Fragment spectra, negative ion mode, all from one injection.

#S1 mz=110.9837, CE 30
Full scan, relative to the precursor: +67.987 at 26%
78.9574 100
CH4O4P-; most likely CH5O4P as [M-H]-. No structure assigned. A better scan would help confirm this. Estimated probability 0.77. It comes off at 8.4 min.
Ranked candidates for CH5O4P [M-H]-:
  Methyl dihydrogen phosphate, COP(=O)(O)O: 0.41
  (Hydroxymethyl)phosphonic acid, O=P(O)(O)CO: 0.09
  other: 0.50
Peaks:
  78.9574: O3P-

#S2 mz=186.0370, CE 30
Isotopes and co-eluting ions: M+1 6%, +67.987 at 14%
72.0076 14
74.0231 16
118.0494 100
C5H9NNaO5-; most likely C4H9NO3 as [M-H+HCOONa]-. No structure assigned. Another ion of the same compound would help confirm this. Estimated probability 0.81. It comes off at 8.4 min.
Peaks:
  74.0231: C2H4NO2-
  118.0494: C4H8NO3-

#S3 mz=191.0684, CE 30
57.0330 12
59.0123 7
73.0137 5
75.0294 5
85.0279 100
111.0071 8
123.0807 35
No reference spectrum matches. Tentative formulas, best first: C11H11O3- 0.66. Top candidate: [M-H]- of C11H12O3. Assuming C11H11O3-: assigned ions: 111.0071 C5H3O3-, 85.0279 C4H5O2-, 59.0123 C2H3O2-, 57.0330 C3H5O-. The spectrum may be mixed. It comes off at 8.4 min.

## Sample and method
Source: Homo sapiens
Acquired on: Thermo Q Exactive Plus Orbitrap
Preparation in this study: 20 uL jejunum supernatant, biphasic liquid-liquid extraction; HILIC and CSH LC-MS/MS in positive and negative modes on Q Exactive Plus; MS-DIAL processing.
Method: HILIC, negative mode
Time: time point 6
Material: jejunum lumen supernatant
Run details: factor: Time point 6
Dataset: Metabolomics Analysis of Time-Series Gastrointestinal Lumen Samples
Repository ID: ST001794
